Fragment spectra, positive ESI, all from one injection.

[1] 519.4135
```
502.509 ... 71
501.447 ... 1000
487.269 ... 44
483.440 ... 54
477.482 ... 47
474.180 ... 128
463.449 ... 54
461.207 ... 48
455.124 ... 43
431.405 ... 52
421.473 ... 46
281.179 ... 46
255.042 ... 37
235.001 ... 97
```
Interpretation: Tentative composition C31H55N2O4+. A better scan would help confirm this. RT 2800 s.

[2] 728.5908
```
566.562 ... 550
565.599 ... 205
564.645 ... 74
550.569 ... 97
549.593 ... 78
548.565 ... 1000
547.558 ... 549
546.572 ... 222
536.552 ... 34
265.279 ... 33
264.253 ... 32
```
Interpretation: Tentative composition C42H80NO8+. What was isolated is the M+2 isotope of that ion. RT 2836 s.

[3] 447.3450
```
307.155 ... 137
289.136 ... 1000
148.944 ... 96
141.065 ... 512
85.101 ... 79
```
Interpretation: Tentative composition C28H47O4+. Much of the strong signal is not assigned to this ion. RT 2838 s.

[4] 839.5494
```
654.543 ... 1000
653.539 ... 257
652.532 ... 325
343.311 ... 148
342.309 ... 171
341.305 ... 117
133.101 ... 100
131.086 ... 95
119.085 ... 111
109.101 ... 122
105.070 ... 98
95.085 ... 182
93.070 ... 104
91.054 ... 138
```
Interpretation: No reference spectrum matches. Formula: undetermined. Low-mass fragments fit 133.101 C10H13+, 131.086 C10H11+, 119.085 C9H11+, 109.101 C8H13+, 105.070 C8H9+, 95.085 C7H11+, 93.070 C7H9+, 91.054 C7H7+. RT 2938 s.

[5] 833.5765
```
651.531 ... 366
186.077 ... 123
185.076 ... 228
184.073 ... 1000 = C5H15NO4P+
125.000 ... 36
95.086 ... 36
```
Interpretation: A weak lead: PE 42:8, C47H78NO8P, [M+NH4]+. A better scan would help confirm this. (p = 0.66). RT 2945 s.

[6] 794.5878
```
577.518 ... 1000 = C37H69O4+
339.288 ... 106 = C21H39O3+
313.273 ... 70 = C19H37O3+
265.252 ... 61 = C18H33O+
239.236 ... 40
184.073 ... 112 = C5H15NO4P+
109.101 ... 50 = C8H13+
97.101 ... 34
95.085 ... 65 = C7H11+
```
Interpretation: Tentative composition C42H85NO10P+. RT 2949 s.

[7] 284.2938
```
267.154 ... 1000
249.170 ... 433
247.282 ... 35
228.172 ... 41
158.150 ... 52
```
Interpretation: Tentative composition C18H38NO+. RT 2964 s.

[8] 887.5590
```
878.556 ... 35
869.714 ... 107
829.558 ... 37
789.683 ... 35
702.632 ... 150
628.194 ... 30
627.588 ... 1000 = C46H75+
343.250 ... 96
```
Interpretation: A weak lead: PI 38:4, C47H83O13P, [M+H]+. A better scan would help confirm this. (p = 0.69). RT 3035 s.

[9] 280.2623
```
280.263 ... 1000 = C18H34NO+ precursor
263.236 ... 882 = C18H31O+ loss of NH3
245.226 ... 649 = C18H29+ loss of H2O + NH3
165.163 ... 113 = C12H21+
163.148 ... 95 = C12H19+
149.132 ... 107 = C11H17+
147.117 ... 89 = C11H15+
135.117 ... 88 = C10H15+
128.107 ... 86 = C7H14NO+
123.117 ... 121 = C9H15+
121.101 ... 89 = C9H13+
114.091 ... 88 = C6H12NO+
109.101 ... 167 = C8H13+
95.085 ... 167 = C7H11+
```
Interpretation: Likely the lipid FA 18:2 amide (C18H33NO, [M+H]+). (p = 0.73). RT 3041 s.

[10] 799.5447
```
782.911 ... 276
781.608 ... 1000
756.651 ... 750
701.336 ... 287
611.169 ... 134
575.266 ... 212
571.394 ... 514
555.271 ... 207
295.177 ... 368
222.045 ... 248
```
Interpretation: Tentative composition C44H80O10P+. Another ion of the same compound would help confirm this. RT 3069 s.

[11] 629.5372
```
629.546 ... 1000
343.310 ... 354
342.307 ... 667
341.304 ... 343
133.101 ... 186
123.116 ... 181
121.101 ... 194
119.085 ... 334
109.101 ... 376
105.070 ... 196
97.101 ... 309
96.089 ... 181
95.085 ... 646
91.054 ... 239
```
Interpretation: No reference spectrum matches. Formula: undetermined. Low-mass fragments fit 133.101 C10H13+, 123.116 C9H15+, 121.101 C9H13+, 119.085 C9H11+, 109.101 C8H13+, 105.070 C8H9+, 97.101 C7H13+, 95.085 C7H11+, 91.054 C7H7+. Often a marker: 91.054 (benzyl or tropylium); isomers are possible. RT 3069 s.

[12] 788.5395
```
690.573 ... 178
651.566 ... 82
647.658 ... 110
604.249 ... 32
603.545 ... 1000 = C36H76O4P+
184.027 ... 45
```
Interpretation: Tentative composition C42H79NO10P+. Likely class: Glycerophospholipids. (p = 0.90). RT 3091 s.

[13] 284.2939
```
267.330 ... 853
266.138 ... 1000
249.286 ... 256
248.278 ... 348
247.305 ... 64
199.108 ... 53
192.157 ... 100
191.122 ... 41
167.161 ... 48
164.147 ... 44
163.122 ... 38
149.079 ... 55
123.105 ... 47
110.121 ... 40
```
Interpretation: Tentative composition C18H38NO+. RT 3157 s.

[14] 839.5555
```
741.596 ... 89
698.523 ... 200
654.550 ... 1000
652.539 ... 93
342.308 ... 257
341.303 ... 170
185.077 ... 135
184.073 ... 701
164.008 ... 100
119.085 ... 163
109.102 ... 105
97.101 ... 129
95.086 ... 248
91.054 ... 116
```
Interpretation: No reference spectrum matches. Formula: undetermined. Low-mass fragments fit 119.085 C9H11+, 97.101 C7H13+, 95.086 C7H11+, 91.054 C7H7+. RT 3170 s.

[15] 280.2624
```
280.263 ... 1000 = C18H34NO+ precursor
263.236 ... 973 = C18H31O+ loss of NH3
245.226 ... 743 = C18H29+ loss of H2O + NH3
175.148 ... 105
165.163 ... 124 = C12H21+
163.148 ... 104 = C12H19+
149.132 ... 125 = C11H17+
147.117 ... 108 = C11H15+
135.116 ... 120 = C10H15+
123.117 ... 164 = C9H15+
121.101 ... 104 = C9H13+
114.091 ... 104 = C6H12NO+
109.101 ... 216 = C8H13+
95.085 ... 206 = C7H11+
```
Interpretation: Likely the lipid FA 18:2 amide (C18H33NO, [M+H]+). (p = 0.71). RT 3203 s.

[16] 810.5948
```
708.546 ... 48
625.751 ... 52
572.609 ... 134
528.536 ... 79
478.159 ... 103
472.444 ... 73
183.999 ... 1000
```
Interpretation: Tentative composition C46H85NO8P+. A better scan would help confirm this. RT 3240 s.

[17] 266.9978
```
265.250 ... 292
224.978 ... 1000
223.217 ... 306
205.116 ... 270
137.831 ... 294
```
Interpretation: Likely inorganic or metal-containing ion. A better scan would help confirm this. (p = 0.78). RT 3319 s.

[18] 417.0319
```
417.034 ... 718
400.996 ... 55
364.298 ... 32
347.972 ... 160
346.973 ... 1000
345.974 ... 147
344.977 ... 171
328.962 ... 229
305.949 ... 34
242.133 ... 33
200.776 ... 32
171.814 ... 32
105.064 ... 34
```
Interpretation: Likely inorganic or metal-containing ion. (p = 0.80). RT 3320 s.

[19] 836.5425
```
818.925 ... 48
777.646 ... 250
776.673 ... 163
651.415 ... 49
532.956 ... 32
532.356 ... 44 = C31H51NO4P+
184.058 ... 1000
```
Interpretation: Tentative composition C46H79NO10P+. A better scan would help confirm this. (p = 0.67). RT 3323 s.

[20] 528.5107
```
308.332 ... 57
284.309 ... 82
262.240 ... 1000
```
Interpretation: Tentative composition C36H66NO+. Another ion of the same compound would help confirm this. Much of the strong signal is not assigned to this ion. RT 3382 s.

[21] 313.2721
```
313.273 ... 1000 = C19H37O3+ precursor
257.247 ... 127 = C16H33O2+ loss of C3H4O
239.236 ... 43 = C16H31O+ loss of C3H6O2
172.169 ... 50
151.148 ... 10 = C11H19+
142.159 ... 45
137.132 ... 25 = C10H17+
123.116 ... 51 = C9H15+
117.091 ... 10 = C6H13O2+
111.116 ... 11 = C8H15+
109.101 ... 91 = C8H13+
103.075 ... 21 = C5H11O2+
97.101 ... 43 = C7H13+
95.085 ... 132 = C7H11+
```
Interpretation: Likely the lipid MG 16:0 (C19H38O4, [M+H-H2O]+). (p = 0.73). RT 3404 s.

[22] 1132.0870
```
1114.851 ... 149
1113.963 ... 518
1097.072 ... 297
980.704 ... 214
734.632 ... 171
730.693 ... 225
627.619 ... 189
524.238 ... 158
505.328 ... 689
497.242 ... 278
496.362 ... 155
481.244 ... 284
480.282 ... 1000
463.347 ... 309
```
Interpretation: Tentative composition C72H143N2O6+. Another ion of the same compound would help confirm this. RT 3511 s.

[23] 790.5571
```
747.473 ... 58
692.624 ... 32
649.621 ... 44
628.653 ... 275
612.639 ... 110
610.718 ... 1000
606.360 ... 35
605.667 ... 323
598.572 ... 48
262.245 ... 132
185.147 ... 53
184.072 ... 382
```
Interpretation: Tentative composition C42H81NO10P+. Much of the strong signal is not assigned to this ion. RT 3580 s.

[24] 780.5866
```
762.597 ... 249
737.654 ... 149
420.309 ... 1000 = C25H42NO4+
392.233 ... 143 = C22H35NO3P+
389.335 ... 66
361.260 ... 220 = C22H35NO3+•
```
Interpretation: Tentative composition C45H83NO7P+. A better scan would help confirm this. (p = 0.73). RT 3646 s.

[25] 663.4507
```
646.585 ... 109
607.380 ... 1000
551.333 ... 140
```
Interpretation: Tentative composition C42H64O4P+. Much of the strong signal is not assigned to this ion. RT 3648 s.

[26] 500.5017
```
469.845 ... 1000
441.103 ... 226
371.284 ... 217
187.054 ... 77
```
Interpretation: Tentative composition C31H66NO3+. RT 3759 s.

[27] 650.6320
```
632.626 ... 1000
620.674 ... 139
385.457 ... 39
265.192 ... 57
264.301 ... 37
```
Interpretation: Likely inorganic or metal-containing ion. A better scan would help confirm this. (p = 0.77). RT 3784 s.

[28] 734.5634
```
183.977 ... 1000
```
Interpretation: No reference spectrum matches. Tentative formulas, best first: C40H81NO8P+ (68% of fragment height). RT 3785 s.

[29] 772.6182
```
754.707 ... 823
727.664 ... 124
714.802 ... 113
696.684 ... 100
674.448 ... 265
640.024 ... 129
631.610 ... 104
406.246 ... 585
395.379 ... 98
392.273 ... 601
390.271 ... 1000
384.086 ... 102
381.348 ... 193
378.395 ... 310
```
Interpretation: The ion is C44H87NO7P+. A better scan would help confirm this. RT 3826 s.

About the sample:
Species: Mus musculus
MS platform: LTQ Orbitrap Velos
Run details: method: LC-MS/MS lipidomics, positive mode, C18 150 mm; material: brain cortex; treatment: West Nile virus E218A mutant; strain: C57BL/6J; time: 4 days; extract: MPLEx chloroform/methanol, lipid phase
Study: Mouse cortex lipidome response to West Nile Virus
